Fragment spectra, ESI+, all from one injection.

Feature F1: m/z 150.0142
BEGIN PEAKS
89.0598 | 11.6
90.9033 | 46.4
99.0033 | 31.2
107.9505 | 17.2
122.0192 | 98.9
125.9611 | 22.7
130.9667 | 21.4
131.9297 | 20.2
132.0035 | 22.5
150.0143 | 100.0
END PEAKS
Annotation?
Reads as inorganic or metal-containing ion. This scan alone may not settle the call. Estimated probability 0.78. Eluted at 537 s.

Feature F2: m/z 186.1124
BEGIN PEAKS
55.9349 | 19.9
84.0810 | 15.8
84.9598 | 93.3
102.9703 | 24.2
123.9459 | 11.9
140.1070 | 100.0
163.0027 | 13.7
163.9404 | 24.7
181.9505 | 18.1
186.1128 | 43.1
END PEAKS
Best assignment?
The ion is C9H16NO3+. This scan alone may not settle the call. Some main peaks are unassigned, so the spectrum may be mixed. Eluted at 115 s.

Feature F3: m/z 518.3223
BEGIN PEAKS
80.9482 | 10.9
86.0967 | 10.5 "C5H12N+"
104.1071 | 100.0 "C5H14NO+"
112.0720 | 4.0
146.9818 | 9.5 "C2H5NaO4P+"
182.8512 | 5.0
217.7598 | 4.1
367.2282 | 5.2
459.2495 | 44.5 "C21H41NaO7P+"
518.3171 | 6.0 "precursor"
END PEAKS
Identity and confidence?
Probably LPC 16:0, C24H50NO7P, as [M+Na]+. Estimated probability 0.71. Eluted at 259 s.

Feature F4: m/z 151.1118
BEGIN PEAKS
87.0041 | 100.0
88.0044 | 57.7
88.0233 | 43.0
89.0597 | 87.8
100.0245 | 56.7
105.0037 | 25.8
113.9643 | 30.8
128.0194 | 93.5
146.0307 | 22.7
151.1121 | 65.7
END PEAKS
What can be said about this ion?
Ion formula probably C10H15O+. Some main peaks are unassigned, so the spectrum may be mixed. Eluted at 231 s.

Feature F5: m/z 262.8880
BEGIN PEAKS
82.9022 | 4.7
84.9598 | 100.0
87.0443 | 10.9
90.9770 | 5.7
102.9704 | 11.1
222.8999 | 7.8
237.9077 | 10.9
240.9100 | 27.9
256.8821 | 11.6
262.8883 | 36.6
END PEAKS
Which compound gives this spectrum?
Reads as inorganic or metal-containing ion. Estimated probability 0.80. Eluted at 520 s.

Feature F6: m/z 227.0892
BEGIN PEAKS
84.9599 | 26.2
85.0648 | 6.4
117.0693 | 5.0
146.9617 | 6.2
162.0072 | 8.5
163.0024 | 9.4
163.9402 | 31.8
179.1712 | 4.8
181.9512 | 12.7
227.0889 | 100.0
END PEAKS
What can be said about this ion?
Reads as inorganic or metal-containing ion. Estimated probability 0.80. Eluted at 93 s.

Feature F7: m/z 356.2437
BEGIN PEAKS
71.0858 | 100.0 "C5H11+"
73.0288 | 30.3 "C3H5O2+"
79.0544 | 35.0 "C6H7+"
81.0702 | 30.4 "C6H9+"
93.0702 | 29.2 "C7H9+"
95.0857 | 30.5 "C7H11+"
99.0805 | 96.3 "C6H11O+"
121.0651 | 36.8 "C8H9O+"
167.1067 | 42.3 "C10H15O2+"
289.1795 | 93.4 "C18H25O3+"
END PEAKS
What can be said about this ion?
Ion formula probably C19H34NO5+. Estimated probability 0.82. Eluted at 245 s.

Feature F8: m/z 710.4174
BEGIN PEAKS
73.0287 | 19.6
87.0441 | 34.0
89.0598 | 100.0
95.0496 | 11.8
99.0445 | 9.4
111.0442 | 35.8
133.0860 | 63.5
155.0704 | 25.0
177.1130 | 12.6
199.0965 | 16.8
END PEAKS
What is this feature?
Low-mass fragments fit 99.0445 C5H7O2+, 95.0496 C6H7O+, 89.0598 C4H9O2+, 87.0441 C4H7O2+, 73.0287 C3H5O2+. Often a marker: 89.0598 (polyethylene glycol unit); isomers are possible. Eluted at 121 s.

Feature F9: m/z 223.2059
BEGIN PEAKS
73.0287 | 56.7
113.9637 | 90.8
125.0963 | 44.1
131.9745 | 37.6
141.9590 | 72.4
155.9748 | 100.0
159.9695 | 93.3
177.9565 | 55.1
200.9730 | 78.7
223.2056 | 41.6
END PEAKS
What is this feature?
Ion C15H27O+, likely [M+H]+ of C15H26O; structure open. Some main peaks are unassigned, so the spectrum may be mixed. Eluted at 256 s.

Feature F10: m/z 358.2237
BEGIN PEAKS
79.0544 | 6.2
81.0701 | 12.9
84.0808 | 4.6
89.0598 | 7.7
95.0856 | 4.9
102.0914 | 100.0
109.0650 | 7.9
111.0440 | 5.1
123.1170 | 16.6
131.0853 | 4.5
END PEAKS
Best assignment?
Low-mass fragments fit 123.1170 C9H15+, 89.0598 C4H9O2+, 81.0701 C6H9+, 79.0544 C6H7+. Tentative formulas, best first: C18H32NO6+ (89% of fragment height). Eluted at 153 s.

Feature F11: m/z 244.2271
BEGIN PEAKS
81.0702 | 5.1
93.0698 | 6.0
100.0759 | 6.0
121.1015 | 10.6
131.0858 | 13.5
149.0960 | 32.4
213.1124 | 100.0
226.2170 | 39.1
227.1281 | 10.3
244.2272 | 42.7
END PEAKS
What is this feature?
Ion C14H30NO2+, likely [M+H]+ of C14H29NO2; structure open. Some main peaks are unassigned, so the spectrum may be mixed. Eluted at 185 s.

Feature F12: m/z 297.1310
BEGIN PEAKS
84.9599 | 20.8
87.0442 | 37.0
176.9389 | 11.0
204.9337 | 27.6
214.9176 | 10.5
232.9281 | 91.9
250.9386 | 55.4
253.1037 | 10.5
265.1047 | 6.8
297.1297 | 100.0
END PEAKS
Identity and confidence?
Reads as inorganic or metal-containing ion. Estimated probability 0.80. Eluted at 110 s.

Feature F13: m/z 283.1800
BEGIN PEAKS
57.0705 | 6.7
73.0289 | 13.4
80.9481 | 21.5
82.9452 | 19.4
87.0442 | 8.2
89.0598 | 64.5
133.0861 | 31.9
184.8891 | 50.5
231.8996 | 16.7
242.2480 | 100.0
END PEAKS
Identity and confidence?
Low-mass fragments fit 89.0598 C4H9O2+, 73.0289 C3H5O2+, 57.0705 C4H9+. Often a marker: 89.0598 (polyethylene glycol unit); isomers are possible. Eluted at 338 s.

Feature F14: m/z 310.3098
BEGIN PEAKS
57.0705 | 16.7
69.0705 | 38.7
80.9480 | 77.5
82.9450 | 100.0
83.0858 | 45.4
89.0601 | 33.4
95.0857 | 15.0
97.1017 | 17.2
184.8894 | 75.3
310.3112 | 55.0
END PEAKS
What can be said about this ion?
Ion formula probably C20H40NO+. Some main peaks are unassigned, so the spectrum may be mixed. Eluted at 347 s.

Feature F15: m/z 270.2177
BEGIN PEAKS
69.0703 | 5.4 "C5H9+"
81.0339 | 15.1 "C5H5O+"
81.0703 | 5.1 "C6H9+"
83.0494 | 31.7 "C5H7O+"
93.0703 | 6.8 "C7H9+"
95.0493 | 15.2 "C6H7O+"
97.0649 | 5.7 "C6H9O+"
125.0600 | 16.1 "C7H9O2+"
210.1856 | 100.0 "C13H24NO+"
227.2125 | 19.6 "C13H27N2O+"
END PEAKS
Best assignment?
Ion C14H28N3O2+, likely [M+H]+ of C14H27N3O2; structure open. This scan alone may not settle the call. Estimated probability 0.84. Eluted at 155 s.

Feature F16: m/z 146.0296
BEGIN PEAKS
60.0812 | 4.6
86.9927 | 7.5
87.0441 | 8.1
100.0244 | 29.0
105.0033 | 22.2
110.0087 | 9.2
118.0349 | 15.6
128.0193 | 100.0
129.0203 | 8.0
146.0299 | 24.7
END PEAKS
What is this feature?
Probably not a sample metabolite as such: magnesium adduct ion, MgC3H8NO4+. Estimated probability 0.95. Eluted at 14 s.

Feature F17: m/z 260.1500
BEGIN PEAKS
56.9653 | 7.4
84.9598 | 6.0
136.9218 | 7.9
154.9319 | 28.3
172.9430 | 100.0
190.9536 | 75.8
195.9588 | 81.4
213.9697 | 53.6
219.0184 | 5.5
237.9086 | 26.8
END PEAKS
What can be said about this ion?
Ion formula probably C12H22NO5+. Some main peaks are unassigned, so the spectrum may be mixed. Eluted at 28 s.

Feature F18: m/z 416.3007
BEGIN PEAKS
71.0859 | 11.5 "C5H11+"
73.0287 | 23.3 "C3H5O2+"
80.9481 | 18.9
89.0597 | 44.3
95.0856 | 23.8 "C7H11+"
119.0857 | 100.0 "C9H11+"
120.0891 | 20.0
121.1009 | 8.4 "C9H13+"
133.0857 | 10.5
151.0760 | 8.8 "C9H11O2+"
END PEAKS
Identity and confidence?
Ion formula probably C22H42NO6+. Estimated probability 0.62. Eluted at 249 s.

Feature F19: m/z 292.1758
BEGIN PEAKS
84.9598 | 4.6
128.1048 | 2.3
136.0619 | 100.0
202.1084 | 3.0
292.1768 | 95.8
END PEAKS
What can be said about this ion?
Unknown. Eluted at 126 s.

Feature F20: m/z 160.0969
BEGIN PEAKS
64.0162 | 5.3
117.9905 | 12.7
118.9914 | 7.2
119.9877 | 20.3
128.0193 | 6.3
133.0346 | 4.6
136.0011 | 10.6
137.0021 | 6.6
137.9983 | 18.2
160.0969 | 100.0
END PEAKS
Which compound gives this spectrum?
The ion is C7H14NO3+. This scan alone may not settle the call. Eluted at 17 s.

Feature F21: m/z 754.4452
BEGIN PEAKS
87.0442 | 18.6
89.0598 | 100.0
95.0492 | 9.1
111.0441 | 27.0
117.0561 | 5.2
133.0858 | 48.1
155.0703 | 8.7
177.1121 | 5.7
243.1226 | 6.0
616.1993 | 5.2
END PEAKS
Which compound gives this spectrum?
Low-mass fragments fit 89.0598 C4H9O2+, 87.0442 C4H7O2+. Often a marker: 89.0598 (polyethylene glycol unit); isomers are possible. Eluted at 125 s.

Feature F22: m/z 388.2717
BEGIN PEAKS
67.0547 | 32.8 "C5H7+"
69.0703 | 70.1 "C5H9+"
81.0338 | 31.2 "C5H5O+"
81.0702 | 33.3 "C6H9+"
89.0598 | 100.0 "C4H9O2+"
95.0857 | 33.3 "C7H11+"
101.0964 | 29.0 "C6H13O+"
133.0858 | 53.2 "C6H13O3+"
149.0965 | 36.8 "C10H13O+"
209.1178 | 34.9 "C12H17O3+"
END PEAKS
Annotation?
Ion formula probably C20H38NO6+. Another ion of the same compound would help confirm this. Estimated probability 0.85. Eluted at 213 s.

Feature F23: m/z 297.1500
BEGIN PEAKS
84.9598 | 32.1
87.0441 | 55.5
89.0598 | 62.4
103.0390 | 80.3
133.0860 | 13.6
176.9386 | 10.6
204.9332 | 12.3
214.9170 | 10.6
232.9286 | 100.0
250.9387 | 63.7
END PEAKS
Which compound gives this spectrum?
Low-mass fragments fit 103.0390 C4H7O3+, 89.0598 C4H9O2+, 87.0441 C4H7O2+. Often a marker: 89.0598 (polyethylene glycol unit); isomers are possible. Eluted at 91 s.

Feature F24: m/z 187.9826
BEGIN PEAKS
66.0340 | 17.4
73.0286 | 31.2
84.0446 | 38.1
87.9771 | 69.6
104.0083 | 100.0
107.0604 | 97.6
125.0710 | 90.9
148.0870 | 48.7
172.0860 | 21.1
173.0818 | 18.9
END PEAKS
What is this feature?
Reads as inorganic or metal-containing ion. This scan alone may not settle the call. Estimated probability 0.68. Eluted at 423 s.

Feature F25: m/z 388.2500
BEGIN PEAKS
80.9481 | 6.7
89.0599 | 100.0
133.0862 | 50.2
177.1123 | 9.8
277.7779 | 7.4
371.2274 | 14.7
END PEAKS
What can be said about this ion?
Low-mass fragments fit 89.0599 C4H9O2+. Often a marker: 89.0599 (polyethylene glycol unit); isomers are possible. Tentative formulas, best first: C20H38NO4S+ (82% of fragment height). Eluted at 548 s.

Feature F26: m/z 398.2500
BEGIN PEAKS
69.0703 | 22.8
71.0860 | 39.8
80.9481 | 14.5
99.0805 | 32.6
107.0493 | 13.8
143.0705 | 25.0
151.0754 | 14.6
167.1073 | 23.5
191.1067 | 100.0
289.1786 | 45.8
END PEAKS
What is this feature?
Low-mass fragments fit 71.0860 C5H11+, 69.0703 C5H9+. Eluted at 201 s.

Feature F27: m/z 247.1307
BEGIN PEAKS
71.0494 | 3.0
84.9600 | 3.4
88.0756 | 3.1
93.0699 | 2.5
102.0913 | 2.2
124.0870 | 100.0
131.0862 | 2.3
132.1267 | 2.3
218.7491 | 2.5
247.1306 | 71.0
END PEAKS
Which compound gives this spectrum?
No confident match or formula. Eluted at 193 s.

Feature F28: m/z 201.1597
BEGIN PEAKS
69.0702 | 10.1 "C5H9+"
131.9743 | 6.5
139.1119 | 7.7 "C9H15O+"
139.1223 | 3.4 "C8H15N2+"
149.9845 | 4.8
155.9747 | 9.9
165.1388 | 14.0 "C10H17N2+"
177.9565 | 3.3
183.1493 | 28.4 "C10H19N2O+"
201.1598 | 100.0 "precursor"
END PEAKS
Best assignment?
Ion C10H21N2O2+, likely [M+H]+ of C10H20N2O2; structure open. Estimated probability 0.80. Eluted at 105 s.

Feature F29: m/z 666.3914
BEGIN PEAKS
73.0287 | 8.1 "C3H5O2+"
87.0442 | 37.1 "C4H7O2+"
89.0598 | 100.0 "C4H9O2+"
95.0494 | 7.7 "C6H7O+"
111.0442 | 37.9 "C6H7O2+"
133.0860 | 79.3 "C6H13O3+"
137.0600 | 8.0 "C8H9O2+"
155.0703 | 21.2 "C8H11O3+"
177.1124 | 7.6 "C8H17O4+"
243.1224 | 6.7 "C12H19O5+"
END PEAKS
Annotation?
Ion C28H60NO16+, likely [2M+NH4]+ of C14H28O8; structure open. Another ion of the same compound would help confirm this. Estimated probability 0.83. Eluted at 119 s.

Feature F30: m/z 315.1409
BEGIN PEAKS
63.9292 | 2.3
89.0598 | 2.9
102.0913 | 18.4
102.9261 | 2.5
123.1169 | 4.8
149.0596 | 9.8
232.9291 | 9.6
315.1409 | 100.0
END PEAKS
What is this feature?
The ion is C13H24NaO7+. Another ion of the same compound would help confirm this. Eluted at 103 s.

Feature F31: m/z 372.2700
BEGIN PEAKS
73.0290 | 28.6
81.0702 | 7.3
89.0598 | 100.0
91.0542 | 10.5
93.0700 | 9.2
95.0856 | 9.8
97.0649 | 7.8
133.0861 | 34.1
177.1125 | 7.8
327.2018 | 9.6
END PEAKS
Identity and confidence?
Low-mass fragments fit 95.0856 C7H11+, 93.0700 C7H9+, 91.0542 C7H7+, 89.0598 C4H9O2+, 81.0702 C6H9+, 73.0290 C3H5O2+. Often a marker: 89.0598 (polyethylene glycol unit); isomers are possible. Eluted at 154 s.

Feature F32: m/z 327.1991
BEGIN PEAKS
69.0703 | 9.2 "C5H9+"
80.9481 | 17.1
89.0598 | 100.0 "C4H9O2+"
93.0700 | 9.3 "C7H9+"
95.0493 | 10.2 "C6H7O+"
133.0860 | 44.0 "C6H13O3+"
151.1116 | 17.5 "C10H15O+"
177.1124 | 8.4 "C8H17O4+"
283.1773 | 14.2
309.2055 | 10.5
END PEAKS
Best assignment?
[M+H]+ of C14H30O8; probably heptaethylene glycol, OCCOCCOCCOCCOCCOCCOCCO or a near isomer. Estimated probability 0.84. Eluted at 207 s.
Candidates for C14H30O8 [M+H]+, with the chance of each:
  heptaethylene glycol, OCCOCCOCCOCCOCCOCCOCCO, p=0.43
  other, p=0.57

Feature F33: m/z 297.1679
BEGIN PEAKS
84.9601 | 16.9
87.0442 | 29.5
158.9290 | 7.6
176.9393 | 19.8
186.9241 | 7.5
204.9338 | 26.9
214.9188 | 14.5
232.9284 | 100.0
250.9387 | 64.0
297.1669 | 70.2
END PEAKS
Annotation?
Reads as inorganic or metal-containing ion. Estimated probability 0.80. Eluted at 177 s.

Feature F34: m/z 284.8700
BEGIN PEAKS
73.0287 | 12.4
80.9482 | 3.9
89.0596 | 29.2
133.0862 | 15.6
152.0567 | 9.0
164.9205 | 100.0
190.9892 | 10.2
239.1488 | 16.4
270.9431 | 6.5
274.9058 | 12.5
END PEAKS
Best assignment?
Low-mass fragments fit 73.0287 C3H5O2+. Eluted at 19 s.

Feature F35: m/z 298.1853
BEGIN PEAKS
55.0156 | 6.0
84.9602 | 11.2
87.0441 | 100.0 "C4H7O2+"
89.0601 | 12.5 "C4H9O2+"
103.0396 | 26.5 "C4H7O3+"
131.0711 | 9.3 "C6H11O3+"
136.0617 | 56.3
207.1226 | 6.4 "C9H19O5+"
214.1728 | 7.4
253.1281 | 22.6 "C10H21O7+"
END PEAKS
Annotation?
Ion C12H28NO7+, likely [M+NH4]+ of C12H24O7; structure open. Estimated probability 0.89. Eluted at 62 s.
Candidates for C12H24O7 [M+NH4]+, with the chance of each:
  O=CCOCCOCCOCCOCCOCCO, p=0.07
  1,4,7,10,13,16-hexaoxacyclooctadecan-2-ol, OC1COCCOCCOCCOCCOCCO1, p=0.05
  other, p=0.88

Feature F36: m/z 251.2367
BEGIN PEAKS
67.0547 | 24.7 "C5H7+"
69.0703 | 35.9 "C5H9+"
80.9479 | 45.3
81.0699 | 48.8 "C6H9+"
83.0858 | 32.0 "C6H11+"
95.0856 | 67.0 "C7H11+"
109.1011 | 40.0 "C8H13+"
153.1273 | 31.2 "C10H17O+"
169.1589 | 63.7 "C11H21O+"
251.2372 | 100.0 "precursor"
END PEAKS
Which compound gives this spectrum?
Ion C17H31O+, likely [M+H]+ of C17H30O; structure open. Estimated probability 0.84. Eluted at 285 s.
Candidates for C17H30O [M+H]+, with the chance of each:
  CCCCCCCCC(=O)C=CC1CCCCC1 (in silico), p=0.11
  other, p=0.89

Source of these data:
Source given for the study: environmental samples
Acquired on: Q Exactive
Preparation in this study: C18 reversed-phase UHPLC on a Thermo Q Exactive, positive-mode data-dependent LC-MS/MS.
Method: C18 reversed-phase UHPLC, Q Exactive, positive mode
Title: EMP 500 Metabolomics
Keywords: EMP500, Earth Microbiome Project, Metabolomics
